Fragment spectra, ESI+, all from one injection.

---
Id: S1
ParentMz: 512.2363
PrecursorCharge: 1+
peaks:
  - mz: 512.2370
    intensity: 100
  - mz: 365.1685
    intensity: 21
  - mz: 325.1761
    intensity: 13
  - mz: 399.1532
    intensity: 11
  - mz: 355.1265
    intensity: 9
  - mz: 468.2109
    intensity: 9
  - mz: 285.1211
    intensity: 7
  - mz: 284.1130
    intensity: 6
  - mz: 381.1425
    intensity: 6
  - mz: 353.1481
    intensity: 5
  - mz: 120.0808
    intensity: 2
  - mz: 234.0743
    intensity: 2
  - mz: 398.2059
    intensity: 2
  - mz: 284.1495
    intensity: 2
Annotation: Likely formula C25H35N3O7 ([M+Na]+, ion C25H35N3NaO7+). This ion alone may not settle the call. Elutes at 266 s.
Assigned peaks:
512.2370: precursor
468.2109: C23H31N3NaO6+ (loss of C2H4O)
399.1532: C19H24N2NaO6+
398.2059: C20H29N3NaO4+
381.1425: C19H22N2NaO5+
365.1685: C16H26N2NaO6+
355.1265: C17H20N2NaO5+
353.1481: C18H22N2NaO4+
325.1761: C16H25N2O5+
285.1211: C14H18N2NaO3+
284.1495: C14H22NO5+
284.1130: C13H18NO6+
234.0743: C10H13NNaO4+

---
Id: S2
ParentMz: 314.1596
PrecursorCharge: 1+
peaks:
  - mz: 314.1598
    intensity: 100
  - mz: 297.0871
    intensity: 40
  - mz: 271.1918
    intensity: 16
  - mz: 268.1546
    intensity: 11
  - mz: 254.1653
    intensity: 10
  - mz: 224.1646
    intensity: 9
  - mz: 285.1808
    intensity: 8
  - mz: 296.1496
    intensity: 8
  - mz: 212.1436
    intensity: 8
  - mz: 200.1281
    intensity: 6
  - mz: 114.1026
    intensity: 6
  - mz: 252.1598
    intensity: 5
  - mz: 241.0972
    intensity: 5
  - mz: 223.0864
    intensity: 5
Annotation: The ion is C15H24NO6+. A better scan would help confirm this. Elutes at 245 s.

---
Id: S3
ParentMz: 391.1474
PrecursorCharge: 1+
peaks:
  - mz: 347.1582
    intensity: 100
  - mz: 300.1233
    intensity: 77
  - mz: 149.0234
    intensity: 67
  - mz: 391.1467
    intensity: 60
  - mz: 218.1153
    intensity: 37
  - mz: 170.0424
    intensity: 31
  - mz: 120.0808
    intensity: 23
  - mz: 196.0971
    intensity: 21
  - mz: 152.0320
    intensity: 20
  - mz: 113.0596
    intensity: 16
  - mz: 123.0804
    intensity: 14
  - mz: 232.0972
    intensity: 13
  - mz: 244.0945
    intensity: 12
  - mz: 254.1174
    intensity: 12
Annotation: Precursor loses CO2 to 347.1582. Small ions: 123.0804 C8H11O+, 113.0596 C6H9O2+. Elutes at 266 s.

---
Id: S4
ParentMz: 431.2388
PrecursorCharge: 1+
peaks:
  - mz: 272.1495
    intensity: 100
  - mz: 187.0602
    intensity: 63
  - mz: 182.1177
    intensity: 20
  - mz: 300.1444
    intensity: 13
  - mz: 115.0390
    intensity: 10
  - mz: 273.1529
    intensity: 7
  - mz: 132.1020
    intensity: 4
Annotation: Likely formula C20H34N2O8 ([M+H]+, ion C20H35N2O8+). Elutes at 264 s.
Assigned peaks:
300.1444: C14H22NO6+
272.1495: C13H22NO5+
187.0602: C8H11O5+
182.1177: C10H16NO2+
115.0390: C5H7O3+

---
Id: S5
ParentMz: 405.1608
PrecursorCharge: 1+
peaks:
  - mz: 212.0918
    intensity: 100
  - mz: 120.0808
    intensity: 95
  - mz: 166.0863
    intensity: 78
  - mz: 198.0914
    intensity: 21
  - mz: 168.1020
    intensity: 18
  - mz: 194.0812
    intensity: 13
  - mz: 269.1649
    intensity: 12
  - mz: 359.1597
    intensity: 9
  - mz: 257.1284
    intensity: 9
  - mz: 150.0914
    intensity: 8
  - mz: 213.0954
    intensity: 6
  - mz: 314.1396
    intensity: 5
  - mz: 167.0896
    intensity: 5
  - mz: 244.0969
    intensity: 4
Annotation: Small ions: 150.0914 C9H12NO+. Elutes at 259 s.

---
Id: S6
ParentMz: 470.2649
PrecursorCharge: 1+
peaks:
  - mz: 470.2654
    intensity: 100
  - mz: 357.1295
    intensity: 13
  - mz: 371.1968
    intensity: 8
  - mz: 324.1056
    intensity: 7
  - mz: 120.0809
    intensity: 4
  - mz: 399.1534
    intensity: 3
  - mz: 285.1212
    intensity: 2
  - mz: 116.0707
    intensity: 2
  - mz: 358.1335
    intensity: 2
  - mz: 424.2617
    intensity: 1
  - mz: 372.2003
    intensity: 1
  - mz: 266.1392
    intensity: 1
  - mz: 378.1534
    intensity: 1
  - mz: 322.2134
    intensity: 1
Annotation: Small ions: 116.0707 C5H10NO2+. Elutes at 256 s.

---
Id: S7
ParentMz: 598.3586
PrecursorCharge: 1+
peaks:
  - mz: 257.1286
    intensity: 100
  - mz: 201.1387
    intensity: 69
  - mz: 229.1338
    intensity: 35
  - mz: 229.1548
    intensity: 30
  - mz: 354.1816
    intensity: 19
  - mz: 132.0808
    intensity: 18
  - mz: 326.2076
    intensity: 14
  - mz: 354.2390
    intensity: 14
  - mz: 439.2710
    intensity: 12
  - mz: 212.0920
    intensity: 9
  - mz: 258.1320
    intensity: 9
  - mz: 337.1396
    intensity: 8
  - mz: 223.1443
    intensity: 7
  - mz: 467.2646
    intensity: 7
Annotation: Likely formula C32H47N5O6 ([M+H]+, ion C32H48N5O6+). Class: Carboxylic acids and derivatives. Elutes at 254 s.
Assigned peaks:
467.2646: C26H35N4O4+
439.2710: C25H35N4O3+
354.2390: C18H32N3O4+
354.1816: C20H24N3O3+
337.1396: C16H21N2O6+
326.2076: C16H28N3O4+
257.1286: C15H17N2O2+
229.1548: C11H21N2O3+
229.1338: C14H17N2O+
223.1443: C12H19N2O2+
212.0920: C10H14NO4+
201.1387: C13H17N2+
132.0808: C9H10N+

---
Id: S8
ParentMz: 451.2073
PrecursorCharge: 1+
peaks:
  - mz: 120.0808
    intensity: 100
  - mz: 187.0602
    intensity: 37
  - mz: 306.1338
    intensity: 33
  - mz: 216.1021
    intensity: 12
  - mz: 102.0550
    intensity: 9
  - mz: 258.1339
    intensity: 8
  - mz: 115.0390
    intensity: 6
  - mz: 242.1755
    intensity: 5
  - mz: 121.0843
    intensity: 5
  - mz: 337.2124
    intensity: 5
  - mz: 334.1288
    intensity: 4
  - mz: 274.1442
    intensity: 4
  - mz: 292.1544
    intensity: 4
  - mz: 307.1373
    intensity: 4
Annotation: Likely formula C22H30N2O8 ([M+H]+, ion C22H31N2O8+). A better scan would help confirm this. Elutes at 262 s.
Assigned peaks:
337.2124: C18H29N2O4+
334.1288: C17H20NO6+
306.1338: C16H20NO5+
292.1544: C16H22NO4+
274.1442: C16H20NO3+
258.1339: C12H20NO5+
242.1755: C13H24NO3+
216.1021: C13H14NO2+
187.0602: C8H11O5+
115.0390: C5H7O3+
102.0550: C4H8NO2+

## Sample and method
Organism or sample type: Bacillus sp. YR335
Mass spectrometer: Q Exactive
This injection: method: C18 reverse phase, positive mode, Q Exactive; strain: Bacillus sp. YR335; material: culture supernatant; extract: methanol-water (1:1); medium: R2A
Data set: Populus trees 153 microbial isolates
